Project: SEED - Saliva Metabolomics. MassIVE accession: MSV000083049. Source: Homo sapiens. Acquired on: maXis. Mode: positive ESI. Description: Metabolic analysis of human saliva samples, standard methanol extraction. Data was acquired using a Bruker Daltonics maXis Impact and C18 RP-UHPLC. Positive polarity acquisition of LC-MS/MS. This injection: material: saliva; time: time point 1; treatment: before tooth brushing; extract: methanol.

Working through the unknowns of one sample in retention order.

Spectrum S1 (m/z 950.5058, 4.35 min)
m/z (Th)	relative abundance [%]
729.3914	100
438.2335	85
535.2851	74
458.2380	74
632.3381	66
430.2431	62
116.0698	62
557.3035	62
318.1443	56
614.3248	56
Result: Unknown.

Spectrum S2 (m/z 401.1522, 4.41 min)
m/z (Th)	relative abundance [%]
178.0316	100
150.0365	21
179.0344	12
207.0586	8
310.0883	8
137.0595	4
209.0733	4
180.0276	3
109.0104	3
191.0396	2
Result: [M+H]+ of C21H24N2O4S; best candidate, uncertain: CC(=O)OC1C(=O)N(CCN(C)C)c2ccccc2SC1c1ccc(O)cc1. Class: Benzothiazepines. This scan alone may not settle the call.
Candidates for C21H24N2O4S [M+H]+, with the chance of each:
CC(=O)OC1C(=O)N(CCN(C)C)c2ccccc2SC1c1ccc(O)cc1, p=51%
N-Desmethyl Diltiazem, CNCCN1C(=O)C(OC(C)=O)C(c2ccc(OC)cc2)Sc2ccccc21, p=12%
none of these, p=37%
Fragment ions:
207.0586 C10H11N2OS+
178.0316 C9H8NOS+

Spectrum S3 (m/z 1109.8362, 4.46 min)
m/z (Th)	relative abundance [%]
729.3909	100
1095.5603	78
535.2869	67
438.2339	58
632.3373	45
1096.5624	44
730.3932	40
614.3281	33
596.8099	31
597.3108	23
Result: Unassigned.

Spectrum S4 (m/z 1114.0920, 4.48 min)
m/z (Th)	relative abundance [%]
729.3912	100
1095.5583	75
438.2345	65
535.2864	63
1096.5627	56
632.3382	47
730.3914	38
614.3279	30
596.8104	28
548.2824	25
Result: Not annotated.

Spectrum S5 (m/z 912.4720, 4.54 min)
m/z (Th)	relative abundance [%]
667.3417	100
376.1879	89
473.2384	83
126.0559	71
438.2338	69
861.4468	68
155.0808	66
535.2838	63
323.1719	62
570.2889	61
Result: Small ions: 126.0559 C6H8NO2+.

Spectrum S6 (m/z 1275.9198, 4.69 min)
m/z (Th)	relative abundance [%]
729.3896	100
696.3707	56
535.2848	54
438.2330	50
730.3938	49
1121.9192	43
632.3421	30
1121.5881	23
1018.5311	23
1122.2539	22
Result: Unassigned.

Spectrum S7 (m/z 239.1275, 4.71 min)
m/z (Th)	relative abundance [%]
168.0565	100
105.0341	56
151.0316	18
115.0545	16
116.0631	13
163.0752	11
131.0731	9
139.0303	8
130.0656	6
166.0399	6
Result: Small ions: 130.0656 C9H8N+.

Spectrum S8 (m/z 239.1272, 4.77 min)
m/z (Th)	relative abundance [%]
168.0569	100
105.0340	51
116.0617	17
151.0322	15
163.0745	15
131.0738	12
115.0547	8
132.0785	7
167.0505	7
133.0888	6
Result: Formula candidates: C13H19O4+, score 0.16.

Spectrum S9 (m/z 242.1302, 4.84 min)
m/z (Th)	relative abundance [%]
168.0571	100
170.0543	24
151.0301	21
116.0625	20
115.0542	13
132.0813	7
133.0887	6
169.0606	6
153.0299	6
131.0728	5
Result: [M+H]+ of C13H20ClNO; best candidate, uncertain: threo-Dihydrobupropion, CC(NC(C)(C)C)C(O)c1cccc(Cl)c1. Class: Benzene and substituted derivatives.
Candidates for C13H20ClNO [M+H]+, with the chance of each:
threo-Dihydrobupropion, CC(NC(C)(C)C)C(O)c1cccc(Cl)c1, p=62%
none of these, p=38%
Fragment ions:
168.0571 C9H11ClN+
132.0813 C9H10N+
116.0625 C9H8+•
115.0542 C9H7+

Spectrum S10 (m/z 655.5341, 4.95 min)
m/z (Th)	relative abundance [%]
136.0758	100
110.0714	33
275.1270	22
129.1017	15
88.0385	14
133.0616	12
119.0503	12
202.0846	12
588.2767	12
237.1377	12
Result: Small ions: 110.0714 C5H8N3+.

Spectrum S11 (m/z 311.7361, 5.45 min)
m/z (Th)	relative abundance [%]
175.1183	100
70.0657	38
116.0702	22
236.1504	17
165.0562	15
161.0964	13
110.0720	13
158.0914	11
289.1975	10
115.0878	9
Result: Small ions: 70.0657 C4H8N+.

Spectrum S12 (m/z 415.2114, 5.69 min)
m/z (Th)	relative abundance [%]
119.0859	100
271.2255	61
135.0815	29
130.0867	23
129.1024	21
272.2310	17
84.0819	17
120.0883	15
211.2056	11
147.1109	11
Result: Small ions: 135.0815 C9H11O+, 130.0867 C6H12NO2+, 129.1024 C6H13N2O+, 119.0859 C9H11+.

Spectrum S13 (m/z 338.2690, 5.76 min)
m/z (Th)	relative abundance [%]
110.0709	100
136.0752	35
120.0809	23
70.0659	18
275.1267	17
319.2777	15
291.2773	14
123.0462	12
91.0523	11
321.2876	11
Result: Ion formula probably C20H36NO3+. Much of the strong signal is not assigned to this ion.

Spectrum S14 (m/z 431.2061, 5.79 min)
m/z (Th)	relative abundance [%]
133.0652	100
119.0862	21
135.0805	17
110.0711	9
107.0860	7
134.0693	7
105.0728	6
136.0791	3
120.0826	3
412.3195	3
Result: Ion formula probably C24H31O7+.
Fragment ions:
135.0805 C9H11O+
133.0652 C9H9O+
119.0862 C9H11+
107.0860 C8H11+

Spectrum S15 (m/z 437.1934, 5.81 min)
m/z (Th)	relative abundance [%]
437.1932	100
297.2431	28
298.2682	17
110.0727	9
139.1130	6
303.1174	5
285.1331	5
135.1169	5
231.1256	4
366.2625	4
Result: Ion formula probably C24H30NaO6+. This scan alone may not settle the call.

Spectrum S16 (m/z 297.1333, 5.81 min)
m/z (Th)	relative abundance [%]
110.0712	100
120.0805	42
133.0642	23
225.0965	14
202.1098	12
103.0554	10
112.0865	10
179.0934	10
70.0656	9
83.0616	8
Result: Small ions: 120.0805 C8H10N+, 112.0865 C5H10N3+, 110.0712 C5H8N3+, 70.0656 C4H8N+.

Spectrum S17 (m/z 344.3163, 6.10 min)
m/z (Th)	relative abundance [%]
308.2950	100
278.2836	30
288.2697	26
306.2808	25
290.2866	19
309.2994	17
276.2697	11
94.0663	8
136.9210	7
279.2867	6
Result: Ion C20H42NO3+, likely [M+H]+ of C20H41NO3; structure open.

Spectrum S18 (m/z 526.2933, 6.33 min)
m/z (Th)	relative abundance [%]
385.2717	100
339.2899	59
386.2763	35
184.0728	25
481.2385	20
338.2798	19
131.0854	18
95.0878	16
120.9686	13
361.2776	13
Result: Ion formula probably C27H45NO7P+.
Fragment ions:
481.2385 C25H38O7P+
361.2776 C26H35N+•
339.2899 C21H39O3+
184.0728 C5H15NO4P+
131.0854 C10H11+
120.9686 C2H2O4P+

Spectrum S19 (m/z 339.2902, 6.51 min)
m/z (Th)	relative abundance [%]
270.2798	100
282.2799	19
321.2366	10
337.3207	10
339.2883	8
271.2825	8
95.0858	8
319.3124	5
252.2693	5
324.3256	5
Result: Ion formula probably C21H39O3+. This scan alone may not settle the call. Much of the strong signal is not assigned to this ion.

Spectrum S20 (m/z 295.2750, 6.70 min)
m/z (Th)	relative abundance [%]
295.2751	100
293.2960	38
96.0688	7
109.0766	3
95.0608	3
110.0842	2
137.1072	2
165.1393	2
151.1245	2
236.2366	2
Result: Small ions: 137.1072 C8H13N2+, 109.0766 C6H9N2+, 95.0608 C5H7N2+.

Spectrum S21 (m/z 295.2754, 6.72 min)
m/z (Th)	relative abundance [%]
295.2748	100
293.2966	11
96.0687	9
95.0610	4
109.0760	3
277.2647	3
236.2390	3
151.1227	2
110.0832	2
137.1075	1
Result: Mass differences fit H2O to 277.2647. Small ions: 151.1227 C9H15N2+, 137.1075 C8H13N2+, 109.0760 C6H9N2+, 95.0610 C5H7N2+.

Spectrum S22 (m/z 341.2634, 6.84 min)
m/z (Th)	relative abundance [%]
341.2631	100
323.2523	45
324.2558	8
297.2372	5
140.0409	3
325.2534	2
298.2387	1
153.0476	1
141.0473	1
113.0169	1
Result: Ion formula probably C19H37N2OS+.
Fragment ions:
341.2631 precursor
323.2523 C19H35N2S+
297.2372 C17H33N2S+

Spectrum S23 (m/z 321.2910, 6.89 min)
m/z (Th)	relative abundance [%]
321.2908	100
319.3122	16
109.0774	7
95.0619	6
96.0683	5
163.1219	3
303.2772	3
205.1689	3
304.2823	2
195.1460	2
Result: Unknown.

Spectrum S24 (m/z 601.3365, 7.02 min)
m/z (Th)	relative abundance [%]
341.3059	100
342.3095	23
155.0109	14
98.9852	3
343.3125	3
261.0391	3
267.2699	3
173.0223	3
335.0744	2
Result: Probably LPI 18:0, C27H53O12P, as [M+H]+.
Fragment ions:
341.3059 C21H41O3+
155.0109 C3H8O5P+

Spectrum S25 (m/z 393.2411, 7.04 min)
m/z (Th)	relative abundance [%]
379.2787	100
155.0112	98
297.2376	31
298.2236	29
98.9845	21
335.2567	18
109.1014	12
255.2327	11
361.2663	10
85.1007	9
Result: The ion is C19H38O6P+. This scan alone may not settle the call. Much of the strong signal is not assigned to this ion.

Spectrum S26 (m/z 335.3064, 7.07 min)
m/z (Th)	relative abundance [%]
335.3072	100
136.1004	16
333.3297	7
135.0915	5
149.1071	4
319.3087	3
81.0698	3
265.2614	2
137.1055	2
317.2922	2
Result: Small ions: 149.1071 C9H13N2+, 135.0915 C8H11N2+, 81.0698 C6H9+.

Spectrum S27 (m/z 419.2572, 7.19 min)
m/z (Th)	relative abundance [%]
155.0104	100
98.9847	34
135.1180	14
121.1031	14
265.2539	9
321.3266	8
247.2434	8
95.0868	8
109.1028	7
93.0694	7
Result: The ion is C21H40O6P+.
Fragment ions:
265.2539 C18H33O+
247.2434 C18H31+
155.0104 C3H8O5P+
135.1180 C10H15+
98.9847 H4O4P+
93.0694 C7H9+

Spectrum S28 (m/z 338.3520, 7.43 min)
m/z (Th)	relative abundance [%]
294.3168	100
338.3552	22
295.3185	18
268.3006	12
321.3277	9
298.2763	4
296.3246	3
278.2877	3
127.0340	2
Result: Ion C21H44N3+, likely [M+H]+ of C21H43N3; structure open.
Candidates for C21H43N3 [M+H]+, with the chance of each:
CCCCCCCCC=CCCCCCCCCNC(C)C(=N)N (in silico), p=14%
none of these, p=86%
Fragment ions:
338.3552 precursor
321.3277 C21H41N2+
294.3168 C20H40N+
268.3006 C18H38N+

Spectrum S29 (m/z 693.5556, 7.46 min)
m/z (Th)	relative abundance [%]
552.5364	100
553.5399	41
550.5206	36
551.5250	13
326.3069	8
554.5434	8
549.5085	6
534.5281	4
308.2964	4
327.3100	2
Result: A weak lead: PE-Cer 35:0;O3, C37H77N2O7P, [M+H]+.
Fragment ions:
552.5364 C35H70NO3+
550.5206 C35H68NO3+
326.3069 C20H40NO2+

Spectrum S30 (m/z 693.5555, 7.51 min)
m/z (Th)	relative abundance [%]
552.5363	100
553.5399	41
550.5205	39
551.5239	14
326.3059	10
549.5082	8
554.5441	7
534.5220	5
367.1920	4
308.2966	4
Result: A weak lead: PE-Cer 35:0;O3, C37H77N2O7P, [M+H]+.
Fragment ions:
552.5363 C35H70NO3+
550.5205 C35H68NO3+
326.3059 C20H40NO2+
